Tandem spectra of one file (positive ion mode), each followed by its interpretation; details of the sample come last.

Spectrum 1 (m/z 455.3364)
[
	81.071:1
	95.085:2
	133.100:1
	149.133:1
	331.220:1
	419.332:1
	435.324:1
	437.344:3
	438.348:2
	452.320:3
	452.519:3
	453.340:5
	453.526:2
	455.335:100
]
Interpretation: Low-mass fragments fit 149.133 C11H17+, 81.071 C6H9+. It comes off at 504 s.

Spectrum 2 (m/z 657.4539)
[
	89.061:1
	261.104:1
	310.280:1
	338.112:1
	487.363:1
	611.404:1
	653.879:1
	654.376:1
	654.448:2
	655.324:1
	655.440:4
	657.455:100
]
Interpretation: Mass differences fit C2H6O to 611.404. Low-mass fragments fit 89.061 C4H9O2+. Possible markers: 89.061 (polyethylene glycol unit). It comes off at 507 s.

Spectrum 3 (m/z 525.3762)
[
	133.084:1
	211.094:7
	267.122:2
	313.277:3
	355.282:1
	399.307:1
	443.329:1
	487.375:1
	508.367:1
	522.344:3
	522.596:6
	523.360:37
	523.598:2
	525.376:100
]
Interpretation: Likely formula C28H54O7 ([M+Na]+, ion C28H54NaO7+). It comes off at 511 s.

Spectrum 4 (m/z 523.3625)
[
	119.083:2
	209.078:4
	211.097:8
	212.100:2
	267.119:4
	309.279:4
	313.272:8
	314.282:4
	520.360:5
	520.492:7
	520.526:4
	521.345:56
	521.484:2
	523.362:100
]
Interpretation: Tentative composition C28H52NaO7+. It comes off at 513 s.

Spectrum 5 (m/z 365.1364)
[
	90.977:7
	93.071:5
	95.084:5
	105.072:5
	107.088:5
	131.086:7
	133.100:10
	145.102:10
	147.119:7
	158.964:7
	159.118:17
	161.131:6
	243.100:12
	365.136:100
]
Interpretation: Low-mass fragments fit 93.071 C7H9+. It comes off at 525 s.

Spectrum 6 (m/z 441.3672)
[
	135.116:5 = C10H15+
	149.097:5 = C10H13O+
	149.133:3 = C11H17+
	177.164:4 = C13H21+
	191.180:3 = C14H23+
	233.189:4 = C16H25O+
	235.170:5 = C15H23O2+
	287.236:10 = C20H31O+ loss of C10H18O
	423.362:3 = C30H47O+ loss of H2O
	438.347:3
	438.504:17
	439.354:3
	439.506:9
	441.372:100 = C30H49O2+ precursor
]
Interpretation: Ion formula C30H49O2+; adduct and structure open. (p = 1.00). It comes off at 532 s.

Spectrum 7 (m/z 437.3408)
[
	109.101:19 = C8H13+
	121.100:22 = C9H13+
	123.116:31 = C9H15+
	133.099:18 = C10H13+
	135.117:31 = C10H15+
	149.095:27 = C10H13O+
	149.131:23 = C11H17+
	163.108:19
	189.162:21 = C14H21+
	235.166:30 = C15H23O2+
	287.235:72 = C20H31O+ loss of C10H14O
	423.356:35
	435.269:30
	437.341:100 = C30H45O2+ precursor
]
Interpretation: Tentative composition C30H45O2+. A better scan would help confirm this. (p = 0.82). It comes off at 536 s.
Possible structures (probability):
  Gratiogenin, CC(C)(O)C1CCC(C)(C2CCC3(C)C4CC=C5C(CCC(O)C5(C)C)C4(C)C(=O)CC23C)O1 as [M+H-2H2O]+, p=0.14
  CC1CCC2(C)CCC3(C)C(=CC=C4C5(C)CC=CC(C)(C(=O)O)C5CCC43C)C2C1C as [M+H]+, p=0.03
  not listed, p=0.83

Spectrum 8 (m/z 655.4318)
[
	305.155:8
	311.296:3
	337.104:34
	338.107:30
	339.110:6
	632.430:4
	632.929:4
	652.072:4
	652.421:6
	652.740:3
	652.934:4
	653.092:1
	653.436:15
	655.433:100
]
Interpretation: Tentative composition C36H65KNaO6+. This ion alone may not settle the call. It comes off at 539 s.

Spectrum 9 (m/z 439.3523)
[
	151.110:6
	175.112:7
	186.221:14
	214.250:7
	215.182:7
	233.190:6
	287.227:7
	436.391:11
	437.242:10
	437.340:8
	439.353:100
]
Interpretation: Tentative composition C30H47O2+. A better scan would help confirm this. It comes off at 545 s.

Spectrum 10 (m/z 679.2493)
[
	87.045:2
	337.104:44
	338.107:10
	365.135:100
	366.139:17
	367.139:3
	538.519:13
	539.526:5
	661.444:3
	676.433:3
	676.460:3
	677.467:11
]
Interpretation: Formula candidates: C29H43O18+ (58% of fragment height). It comes off at 551 s.

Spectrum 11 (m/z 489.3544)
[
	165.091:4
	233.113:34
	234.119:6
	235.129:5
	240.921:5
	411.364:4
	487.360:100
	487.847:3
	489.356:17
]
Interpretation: Tentative composition C28H50NaO5+. A better scan would help confirm this. Some main peaks are unassigned, so the spectrum may be mixed. It comes off at 552 s.

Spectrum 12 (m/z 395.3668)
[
	81.070:20 = C6H9+
	95.086:28 = C7H11+
	105.068:21 = C8H9+
	107.085:28 = C8H11+
	131.086:25 = C10H11+
	133.101:53 = C10H13+
	145.101:100 = C11H13+
	147.116:65 = C11H15+
	157.101:23 = C12H13+
	159.117:82 = C12H15+
	161.132:24 = C12H17+
	173.133:30 = C13H17+
	199.147:25 = C15H19+ loss of C14H28
	395.366:70 = C29H47+ precursor
]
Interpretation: Tentative composition C29H47+. Likely class: Steroids and steroid derivatives. (p = 0.88). It comes off at 553 s.
Possible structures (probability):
  Ikshusterol, CCC(CCC(C)C1CCC2C3C(O)C=C4CC(O)CCC4(C)C3CCC12C)C(C)C as [M+H-2H2O]+, p=0.19
  Stigmast-4-ene-3,6-diol, CCC(CCC(C)C1CCC2C3CC(O)C4=CC(O)CCC4(C)C3CCC12C)C(C)C as [M+H-2H2O]+, p=0.04
  CCC(CCC(C)C1CCC2C3C=CC4=CC=CCC4(C)C3CCC12C)C(C)C as [M+H]+, p=0.04
  not listed, p=0.73

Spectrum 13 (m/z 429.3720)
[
	90.976:6
	95.087:6 = C7H11+
	121.101:6 = C9H13+
	145.099:5 = C11H13+
	147.116:6 = C11H15+
	157.101:6 = C12H13+
	158.963:6
	159.117:7 = C12H15+
	175.110:15 = C12H15O+
	253.193:5
	393.351:8 = C29H45+ loss of 2 H2O
	411.361:24 = C29H47O+ loss of H2O
	412.362:9
	429.372:100 = C29H49O2+ precursor
]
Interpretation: Likely formula C29H48O2 ([M+H]+, ion C29H49O2+). (p = 0.86). It comes off at 563 s.
Possible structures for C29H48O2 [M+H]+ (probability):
  CCC(CCC(C)C1CCC2C3C(=O)C=C4CC(O)CCC4(C)C3CCC12C)C(C)C, p=0.24
  6alpha-hydroxystigmast-4-en-3-one, CCC(CCC(C)C1CCC2C3CC(O)C4=CC(=O)CCC4(C)C3CCC12C)C(C)C, p=0.10
  CCC(CCC(C)C1CCC2C3C(C=O)=C4CC(O)CCC4(C)C3CCC12C)C(C)C, p=0.05
  not listed, p=0.61

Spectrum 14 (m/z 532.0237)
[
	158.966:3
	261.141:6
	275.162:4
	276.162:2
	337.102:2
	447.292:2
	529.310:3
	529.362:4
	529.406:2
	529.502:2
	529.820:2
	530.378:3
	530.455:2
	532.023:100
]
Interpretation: Likely inorganic or metal-containing ion. A better scan would help confirm this. (p = 0.55). It comes off at 576 s.

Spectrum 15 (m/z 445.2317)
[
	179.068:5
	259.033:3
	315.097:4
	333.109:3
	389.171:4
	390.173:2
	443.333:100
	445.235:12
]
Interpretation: Tentative composition C20H39NaO7P+. Some main peaks are unassigned, so the spectrum may be mixed. It comes off at 594 s.

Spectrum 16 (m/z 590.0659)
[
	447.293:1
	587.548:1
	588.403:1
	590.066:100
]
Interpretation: Likely inorganic or metal-containing ion. A better scan would help confirm this. (p = 0.69). It comes off at 612 s.

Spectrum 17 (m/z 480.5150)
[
	228.234:3 = C14H30NO+
	256.262:3 = C16H34NO+
	257.261:2
	478.533:3
	480.514:100 = C32H66NO+ precursor
]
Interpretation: Likely formula C32H65NO ([M+H]+, ion C32H66NO+). A better scan would help confirm this. (p = 0.84). It comes off at 620 s.
Possible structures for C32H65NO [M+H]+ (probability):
  N-tetradecyloctadecanamide, CCCCCCCCCCCCCCCCCC(=O)NCCCCCCCCCCCCCC, p=0.09
  N-hexadecylhexadecanamide, CCCCCCCCCCCCCCCCNC(=O)CCCCCCCCCCCCCCC, p=0.07
  N-octadecyltetradecanamide, CCCCCCCCCCCCCCCCCCNC(=O)CCCCCCCCCCCCC, p=0.04
  not listed, p=0.80

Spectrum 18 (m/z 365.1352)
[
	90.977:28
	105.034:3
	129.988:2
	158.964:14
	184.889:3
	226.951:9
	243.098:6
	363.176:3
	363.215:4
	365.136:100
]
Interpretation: Tentative composition C20H22NaO5+. A better scan would help confirm this. It comes off at 620 s.

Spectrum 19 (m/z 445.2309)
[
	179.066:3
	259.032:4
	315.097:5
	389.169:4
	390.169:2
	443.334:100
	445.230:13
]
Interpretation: Tentative composition C20H39NaO7P+. Some main peaks are unassigned, so the spectrum may be mixed. It comes off at 627 s.

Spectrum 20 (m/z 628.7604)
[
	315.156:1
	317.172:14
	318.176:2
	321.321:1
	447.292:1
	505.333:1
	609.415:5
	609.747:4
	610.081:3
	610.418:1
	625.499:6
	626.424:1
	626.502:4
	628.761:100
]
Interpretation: Likely inorganic or metal-containing ion. A better scan would help confirm this. (p = 0.70). It comes off at 637 s.

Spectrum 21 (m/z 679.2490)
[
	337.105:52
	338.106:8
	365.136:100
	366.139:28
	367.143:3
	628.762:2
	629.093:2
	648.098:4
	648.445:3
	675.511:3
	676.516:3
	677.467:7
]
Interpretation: Formula candidates: C29H43O18+ (59% of fragment height). It comes off at 652 s.

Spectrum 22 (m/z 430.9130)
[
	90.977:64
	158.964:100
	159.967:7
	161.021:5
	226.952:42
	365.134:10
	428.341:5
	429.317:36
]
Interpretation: Likely inorganic or metal-containing ion. (p = 0.80). It comes off at 663 s.

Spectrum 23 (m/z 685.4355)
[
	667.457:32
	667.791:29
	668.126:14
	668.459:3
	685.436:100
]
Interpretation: Ion formula C42H63NaO4P+; adduct and structure open. This ion alone may not settle the call. It comes off at 681 s.

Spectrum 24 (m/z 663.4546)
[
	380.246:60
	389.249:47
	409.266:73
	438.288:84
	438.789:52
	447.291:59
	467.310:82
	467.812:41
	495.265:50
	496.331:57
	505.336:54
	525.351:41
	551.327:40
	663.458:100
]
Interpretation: Tentative composition C42H64O4P+. A better scan would help confirm this. It comes off at 683 s.

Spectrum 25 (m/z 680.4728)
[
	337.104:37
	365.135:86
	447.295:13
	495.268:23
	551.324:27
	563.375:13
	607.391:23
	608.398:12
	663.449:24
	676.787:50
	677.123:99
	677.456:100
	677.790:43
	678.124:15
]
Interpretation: Tentative composition C42H67NO4P+. This ion alone may not settle the call. It comes off at 683 s.

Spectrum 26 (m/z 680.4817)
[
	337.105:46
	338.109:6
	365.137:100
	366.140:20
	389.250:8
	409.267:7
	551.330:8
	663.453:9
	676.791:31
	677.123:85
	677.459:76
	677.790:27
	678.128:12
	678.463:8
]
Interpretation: Tentative composition C42H67NO4P+. This ion alone may not settle the call. Some main peaks are unassigned, so the spectrum may be mixed. It comes off at 685 s.

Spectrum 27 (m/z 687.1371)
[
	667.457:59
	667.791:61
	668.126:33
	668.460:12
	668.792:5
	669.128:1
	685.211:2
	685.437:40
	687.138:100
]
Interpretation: Likely inorganic or metal-containing ion. A better scan would help confirm this. (p = 0.75). It comes off at 686 s.

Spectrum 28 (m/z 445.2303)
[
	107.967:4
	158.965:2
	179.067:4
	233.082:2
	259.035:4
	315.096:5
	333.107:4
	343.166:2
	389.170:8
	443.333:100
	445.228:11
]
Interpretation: Tentative composition C20H39NaO7P+. Some main peaks are unassigned, so the spectrum may be mixed. It comes off at 696 s.

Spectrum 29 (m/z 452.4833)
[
	200.202:8 = C12H26NO+
	228.231:7 = C14H30NO+
	256.262:3 = C16H34NO+ loss of C14H28
	450.409:3
	450.463:5
	452.484:100 = C30H62NO+ precursor
]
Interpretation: Tentative composition C30H62NO+. (p = 0.90). It comes off at 699 s.
Possible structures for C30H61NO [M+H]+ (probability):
  N-octadecyldodecanamide, CCCCCCCCCCCCCCCCCCNC(=O)CCCCCCCCCCC, p=0.36
  N-hexadecyltetradecanamide, CCCCCCCCCCCCCCCCNC(=O)CCCCCCCCCCCCC, p=0.21
  2-decyl-3-methylnonadecanamide, CCCCCCCCCCCCCCCCC(C)C(CCCCCCCCCC)C(N)=O, p=0.13
  N-tetradecylhexadecanamide, CCCCCCCCCCCCCCCC(=O)NCCCCCCCCCCCCCC, p=0.04
  not listed, p=0.26

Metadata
Species: Homo sapiens
Acquired on: impact
Preparation in this study: C18 reversed-phase UHPLC on a Bruker Maxis Impact, positive polarity LC-MS/MS. Solvent blanks, standard mixes and swab blanks run alongside samples.
Study design: Untargeted LC-MS/MS metabolomics of human urine and stool samples from people with type 1 diabetes and non-diabetic controls, with normal or overweight status. The design supports comparing disease groups and body-weight groups.
Run details: method: C18 RP-UHPLC, positive mode, Bruker Maxis Impact; material: Stool
Dataset: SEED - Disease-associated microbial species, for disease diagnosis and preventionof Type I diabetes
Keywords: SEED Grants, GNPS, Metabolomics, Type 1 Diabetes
